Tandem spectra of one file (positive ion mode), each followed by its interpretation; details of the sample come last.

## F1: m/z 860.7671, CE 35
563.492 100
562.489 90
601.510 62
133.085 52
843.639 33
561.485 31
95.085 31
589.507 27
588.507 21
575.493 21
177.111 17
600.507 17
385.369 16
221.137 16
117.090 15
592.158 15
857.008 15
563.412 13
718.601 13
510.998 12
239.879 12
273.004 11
The ion is C54H102NO6+. This scan alone may not settle the call. RT = 11.7 min

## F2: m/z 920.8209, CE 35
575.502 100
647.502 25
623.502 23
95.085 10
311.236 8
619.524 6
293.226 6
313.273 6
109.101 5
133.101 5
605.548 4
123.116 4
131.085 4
Likely formula C57H106O7 ([M+NH4]+, ion C57H110NO7+). Class: Glycerolipids. The spectrum may be mixed. RT = 11.7 min.
Fragment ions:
  605.548 C39H73O4+
  575.502 C37H67O4+
  313.273 C19H37O3+
  311.236 C22H31O+
  293.226 C22H29+
  133.101 C10H13+
  131.085 C10H11+
  123.116 C9H15+
  109.101 C8H13+
  95.085 C7H11+

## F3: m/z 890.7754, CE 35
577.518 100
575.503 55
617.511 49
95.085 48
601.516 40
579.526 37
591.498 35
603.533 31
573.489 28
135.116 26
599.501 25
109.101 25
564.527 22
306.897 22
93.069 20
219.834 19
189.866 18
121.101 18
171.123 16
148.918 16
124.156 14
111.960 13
Likely formula C55H100O7 ([M+NH4]+, ion C55H104NO7+). Class: Glycerolipids. This scan alone may not settle the call. The spectrum may be mixed. RT = 11.7 min.
Fragment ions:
  617.511 C39H69O5+
  603.533 C39H71O4+
  601.516 C39H69O4+
  591.498 C37H67O5+
  577.518 C37H69O4+
  575.503 C37H67O4+
  135.116 C10H15+
  121.101 C9H13+
  109.101 C8H13+
  95.085 C7H11+
  93.069 C7H9+

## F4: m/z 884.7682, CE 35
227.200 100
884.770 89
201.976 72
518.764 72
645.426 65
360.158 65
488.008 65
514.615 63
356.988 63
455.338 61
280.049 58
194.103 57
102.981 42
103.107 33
Best ion formula, uncertain: C56H102NO6+. RT = 11.7 min

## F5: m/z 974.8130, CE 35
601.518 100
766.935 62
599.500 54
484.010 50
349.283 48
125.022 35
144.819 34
Likely formula C63H104O6 ([M+NH4]+, ion C63H108NO6+). RT = 11.7 min

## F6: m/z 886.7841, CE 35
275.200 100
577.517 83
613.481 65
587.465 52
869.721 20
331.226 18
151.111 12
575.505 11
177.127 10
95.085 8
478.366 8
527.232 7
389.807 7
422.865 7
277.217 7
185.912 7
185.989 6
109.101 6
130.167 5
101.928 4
Best ion formula, uncertain: C56H104NO6+. RT = 11.7 min.
Fragment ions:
  587.465 C37H63O5+
  577.517 C37H69O4+
  478.366 C32H48NO2+
  331.226 C21H31O3+
  275.200 C18H27O2+
  177.127 C12H17O+
  151.111 C10H15O+
  109.101 C8H13+
  95.085 C7H11+

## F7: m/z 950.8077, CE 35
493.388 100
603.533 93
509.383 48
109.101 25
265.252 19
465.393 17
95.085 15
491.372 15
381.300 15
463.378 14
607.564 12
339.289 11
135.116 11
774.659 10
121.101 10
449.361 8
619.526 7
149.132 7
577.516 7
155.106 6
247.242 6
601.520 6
Best ion formula, uncertain: C61H106NO6+. RT = 11.7 min

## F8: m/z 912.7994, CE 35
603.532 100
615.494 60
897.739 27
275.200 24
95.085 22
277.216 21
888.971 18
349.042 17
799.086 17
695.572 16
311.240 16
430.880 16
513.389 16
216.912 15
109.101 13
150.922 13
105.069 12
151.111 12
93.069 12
Best ion formula, uncertain: C58H106NO6+. RT = 11.7 min.
Fragment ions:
  615.494 C39H67O5+
  603.532 C39H71O4+
  277.216 C18H29O2+
  275.200 C18H27O2+
  151.111 C10H15O+
  109.101 C8H13+
  105.069 C8H9+
  95.085 C7H11+
  93.069 C7H9+

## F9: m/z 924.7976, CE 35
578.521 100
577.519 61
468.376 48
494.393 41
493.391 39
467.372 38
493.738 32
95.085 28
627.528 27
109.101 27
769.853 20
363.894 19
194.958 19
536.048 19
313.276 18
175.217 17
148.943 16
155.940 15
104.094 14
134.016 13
Best ion formula, uncertain: C59H106NO6+. RT = 11.7 min

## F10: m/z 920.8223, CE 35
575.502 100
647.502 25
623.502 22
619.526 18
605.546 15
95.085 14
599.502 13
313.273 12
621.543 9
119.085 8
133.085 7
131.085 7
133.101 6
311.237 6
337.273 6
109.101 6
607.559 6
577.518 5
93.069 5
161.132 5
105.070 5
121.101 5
Likely formula C57H106O7 ([M+NH4]+, ion C57H110NO7+). Class: Glycerolipids. The spectrum may be mixed. RT = 11.7 min.
Fragment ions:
  621.543 C39H73O5+
  619.526 C39H71O5+
  605.546 C39H73O4+
  577.518 C37H69O4+
  575.502 C37H67O4+
  337.273 C21H37O3+
  313.273 C19H37O3+
  311.237 C22H31O+
  161.132 C12H17+
  133.101 C10H13+
  131.085 C10H11+
  121.101 C9H13+
  119.085 C9H11+
  109.101 C8H13+
  105.070 C8H9+
  95.085 C7H11+
  93.069 C7H9+

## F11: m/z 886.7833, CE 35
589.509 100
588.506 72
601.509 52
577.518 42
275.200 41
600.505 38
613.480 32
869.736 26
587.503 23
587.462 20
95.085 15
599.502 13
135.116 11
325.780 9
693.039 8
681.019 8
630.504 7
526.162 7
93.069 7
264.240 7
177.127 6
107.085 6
The ion is C56H104NO6+. RT = 11.8 min

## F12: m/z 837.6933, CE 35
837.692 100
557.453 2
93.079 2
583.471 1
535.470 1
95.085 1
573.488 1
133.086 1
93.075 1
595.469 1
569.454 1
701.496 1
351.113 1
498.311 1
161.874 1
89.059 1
Likely formula C52H94O6 ([M+Na]+, ion C52H94NaO6+). Class: Glycerolipids. RT = 11.8 min.
Fragment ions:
  837.692 C52H94NaO6+ (precursor)
  595.469 C37H64NaO4+
  583.471 C38H63O4+
  573.488 C37H65O4+
  95.085 C7H11+

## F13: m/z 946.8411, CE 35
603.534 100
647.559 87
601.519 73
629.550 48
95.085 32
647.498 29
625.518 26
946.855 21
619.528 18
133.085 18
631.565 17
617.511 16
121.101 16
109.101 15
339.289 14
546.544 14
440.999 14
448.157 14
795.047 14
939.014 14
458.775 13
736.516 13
[M+NH4]+ of C59H108O7; a weak lead is CCCCCCCCC=CCCCCCCCC(=O)OCC(CO)(COC(=O)CCCCCCCC=CCCCCCCCC)COC(=O)CCCCCCCC=CCCCCCCCC or something close to it. RT = 11.8 min.
Fragment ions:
  647.559 C41H75O5+
  631.565 C41H75O4+
  629.550 C41H73O4+
  619.528 C39H71O5+
  617.511 C39H69O5+
  603.534 C39H71O4+
  601.519 C39H69O4+
  339.289 C21H39O3+
  121.101 C9H13+
  109.101 C8H13+
  95.085 C7H11+
Candidates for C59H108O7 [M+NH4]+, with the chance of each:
  0.69 CCCCCCCCC=CCCCCCCCC(=O)OCC(CO)(COC(=O)CCCCCCCC=CCCCCCCCC)COC(=O)CCCCCCCC=CCCCCCCCC
  0.31 not listed

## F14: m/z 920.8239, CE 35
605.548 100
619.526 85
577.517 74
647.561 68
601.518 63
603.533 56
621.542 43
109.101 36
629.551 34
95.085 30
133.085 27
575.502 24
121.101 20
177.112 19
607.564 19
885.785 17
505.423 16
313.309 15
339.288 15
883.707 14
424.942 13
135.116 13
Best ion formula, uncertain: C57H110NO7+. RT = 11.8 min.
Fragment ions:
  885.785 C57H105O6+ loss of H2O + NH3
  647.561 C41H75O5+
  621.542 C39H73O5+
  619.526 C39H71O5+
  607.564 C39H75O4+
  605.548 C39H73O4+
  603.533 C39H71O4+
  577.517 C37H69O4+
  575.502 C37H67O4+
  505.423 C32H57O4+
  339.288 C21H39O3+
  313.309 C20H41O2+
  135.116 C10H15+
  121.101 C9H13+
  109.101 C8H13+
  95.085 C7H11+

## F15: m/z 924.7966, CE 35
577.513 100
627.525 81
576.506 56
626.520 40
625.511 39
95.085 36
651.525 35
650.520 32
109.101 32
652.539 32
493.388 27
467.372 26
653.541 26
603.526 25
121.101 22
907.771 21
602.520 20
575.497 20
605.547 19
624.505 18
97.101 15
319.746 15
Best ion formula, uncertain: C59H106NO6+. RT = 11.8 min

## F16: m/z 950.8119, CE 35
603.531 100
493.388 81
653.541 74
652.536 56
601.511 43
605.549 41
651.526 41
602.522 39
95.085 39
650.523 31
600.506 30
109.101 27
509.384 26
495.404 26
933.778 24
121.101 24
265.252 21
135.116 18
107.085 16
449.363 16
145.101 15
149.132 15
Likely formula C61H104O6 ([M+NH4]+, ion C61H108NO6+). This scan alone may not settle the call. RT = 11.8 min.
Fragment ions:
  650.523 C43H70O4+•
  605.549 C39H73O4+
  603.531 C39H71O4+
  509.384 C30H53O6+
  495.404 C30H55O5+
  493.388 C30H53O5+
  449.363 C28H49O4+
  265.252 C18H33O+
  149.132 C11H17+
  145.101 C11H13+
  135.116 C10H15+
  121.101 C9H13+
  109.101 C8H13+
  107.085 C8H11+
  95.085 C7H11+

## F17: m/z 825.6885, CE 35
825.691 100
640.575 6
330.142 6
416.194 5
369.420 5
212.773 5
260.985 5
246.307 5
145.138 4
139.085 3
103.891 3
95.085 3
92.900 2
The ion is C51H94NaO6+. This ion alone may not settle the call. RT = 11.8 min

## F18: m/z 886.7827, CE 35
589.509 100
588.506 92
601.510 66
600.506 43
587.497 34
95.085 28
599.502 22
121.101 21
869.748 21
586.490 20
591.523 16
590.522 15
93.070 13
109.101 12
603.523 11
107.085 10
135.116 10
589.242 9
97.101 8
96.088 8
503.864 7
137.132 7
The ion is C56H104NO6+. RT = 11.8 min

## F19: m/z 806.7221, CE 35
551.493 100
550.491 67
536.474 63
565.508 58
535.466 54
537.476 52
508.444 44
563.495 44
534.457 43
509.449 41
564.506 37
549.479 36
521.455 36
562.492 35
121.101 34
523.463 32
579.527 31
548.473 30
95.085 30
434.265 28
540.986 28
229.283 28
The ion is C50H96NO6+. RT = 11.8 min

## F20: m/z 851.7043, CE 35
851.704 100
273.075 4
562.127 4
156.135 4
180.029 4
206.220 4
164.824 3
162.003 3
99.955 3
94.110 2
The ion is C53H96NaO6+. This scan alone may not settle the call. RT = 11.8 min

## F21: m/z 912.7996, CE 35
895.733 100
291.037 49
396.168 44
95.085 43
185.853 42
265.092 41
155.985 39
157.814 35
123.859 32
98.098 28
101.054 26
Best ion formula, uncertain: C58H106NO6+. Much of the strong signal is not assigned to this ion. RT = 11.8 min

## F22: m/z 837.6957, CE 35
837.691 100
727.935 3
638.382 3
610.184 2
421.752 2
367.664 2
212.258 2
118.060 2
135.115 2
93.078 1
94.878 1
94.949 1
The ion is C52H94NaO6+. This scan alone may not settle the call. RT = 11.8 min

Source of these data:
MS platform: Obitrap ID-X Tribrid
Method: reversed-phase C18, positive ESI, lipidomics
Run type: pooled QC
This injection: material: Bone
Study: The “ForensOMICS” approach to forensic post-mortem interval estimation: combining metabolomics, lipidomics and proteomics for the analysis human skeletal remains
